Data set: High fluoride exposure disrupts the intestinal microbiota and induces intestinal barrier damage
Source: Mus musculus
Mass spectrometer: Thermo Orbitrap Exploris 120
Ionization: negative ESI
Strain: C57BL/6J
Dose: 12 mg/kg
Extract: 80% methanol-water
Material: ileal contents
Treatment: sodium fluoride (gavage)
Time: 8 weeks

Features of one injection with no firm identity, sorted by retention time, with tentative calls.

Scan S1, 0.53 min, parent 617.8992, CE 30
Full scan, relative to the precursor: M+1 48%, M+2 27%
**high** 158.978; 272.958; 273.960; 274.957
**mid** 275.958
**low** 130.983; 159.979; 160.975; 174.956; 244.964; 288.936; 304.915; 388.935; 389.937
Likely inorganic or metal-containing ion.

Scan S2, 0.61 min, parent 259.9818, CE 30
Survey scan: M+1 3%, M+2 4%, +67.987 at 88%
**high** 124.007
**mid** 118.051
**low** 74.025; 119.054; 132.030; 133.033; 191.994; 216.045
Ranked ion formulas (unconfirmed): C5H11NO5PS2- (67% of fragment height).

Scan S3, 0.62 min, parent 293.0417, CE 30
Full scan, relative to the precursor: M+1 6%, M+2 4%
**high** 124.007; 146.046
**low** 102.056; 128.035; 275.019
Not annotated.

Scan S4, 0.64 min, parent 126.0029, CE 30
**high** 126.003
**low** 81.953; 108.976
Likely inorganic or metal-containing ion.

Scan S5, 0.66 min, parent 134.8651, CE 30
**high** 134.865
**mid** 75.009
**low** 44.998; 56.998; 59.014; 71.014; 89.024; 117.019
Unassigned. The spectrum may be mixed.

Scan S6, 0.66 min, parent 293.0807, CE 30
**high** 124.007 [C2H6NO3S-]; 146.046 [C5H8NO4-]
**mid** 128.035 [C5H6NO3-]; 164.038 [C5H10NO3S-]
**low** 62.991; 102.056 [C4H8NO2-]; 167.082 [C8H11N2O2-]; 185.093 [C8H13N2O3-]; 202.059; 219.019; 231.080; 257.060 [C10H13N2O4S- (2 H2O lost)]; 275.019; 275.070 [C10H15N2O5S- (H2O lost)]
Tentative composition C10H17N2O6S-. Class: Carboxylic acids and derivatives. The spectrum may be mixed.

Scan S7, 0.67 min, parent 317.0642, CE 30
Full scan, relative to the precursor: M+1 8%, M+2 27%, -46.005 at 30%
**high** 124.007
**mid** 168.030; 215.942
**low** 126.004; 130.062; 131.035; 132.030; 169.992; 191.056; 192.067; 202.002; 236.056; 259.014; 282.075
Tentative composition C10H18ClO9-. This ion alone may not settle the call.

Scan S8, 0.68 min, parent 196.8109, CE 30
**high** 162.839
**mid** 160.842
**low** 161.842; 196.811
Likely inorganic or metal-containing ion. The spectrum may be mixed.

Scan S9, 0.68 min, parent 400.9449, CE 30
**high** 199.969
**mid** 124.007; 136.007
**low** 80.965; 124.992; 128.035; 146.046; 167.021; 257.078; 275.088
The ion at 199.969 would be the monomer if this is a proton-bound dimer.

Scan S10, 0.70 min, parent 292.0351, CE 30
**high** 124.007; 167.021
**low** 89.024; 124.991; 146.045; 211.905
Ion formula C8H16Cl2NO6-; adduct and structure open. This ion alone may not settle the call.

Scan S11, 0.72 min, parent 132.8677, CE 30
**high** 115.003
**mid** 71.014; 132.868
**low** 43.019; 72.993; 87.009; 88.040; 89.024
Unknown. The spectrum may be mixed.

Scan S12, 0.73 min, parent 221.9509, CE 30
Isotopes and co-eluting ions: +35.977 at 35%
**high** 134.919 [NaO3S2- (C3H5NO2 lost)]
**mid** 221.950 [C3H5NNaO5S2- (precursor)]
**low** 96.960; 112.001 [C2H3NNaO3-]; 146.045; 157.989 [C3H5NNaO3S- (O2S lost)]; 164.038; 204.924
Likely Cysteine-S-sulfate, NC(CSS(=O)(=O)O)C(=O)O (C3H7NO5S2, [M+Na-2H]-). Class: Carboxylic acids and derivatives. This ion alone may not settle the call.

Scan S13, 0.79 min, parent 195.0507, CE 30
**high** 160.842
Tentative composition C6H11O7-. Some main peaks are unassigned, so the spectrum may be mixed. The spectrum may be mixed.

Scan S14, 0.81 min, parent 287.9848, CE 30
**high** 208.028 [C6H10NO5S- (SO3 lost)]
**mid** 112.937 [HO3S2-]; 130.051 [C5H8NO3-]; 160.843; 162.023 [C5H8NO3S-]; 174.040 [C6H8NO5-]; 206.012 [C6H8NO5S- (H2O3S lost)]; 287.989
**low** 96.960 [HO4S-]; 124.007 [C2H6NO3S-]; 133.014; 215.941; 219.970; 224.024 [C6H10NO6S- (O2S lost)]
Tentative composition C6H10NO8S2-.

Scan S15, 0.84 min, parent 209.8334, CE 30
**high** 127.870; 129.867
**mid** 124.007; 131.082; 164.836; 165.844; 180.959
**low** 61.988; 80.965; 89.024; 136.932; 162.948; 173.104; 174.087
Likely inorganic or metal-containing ion.
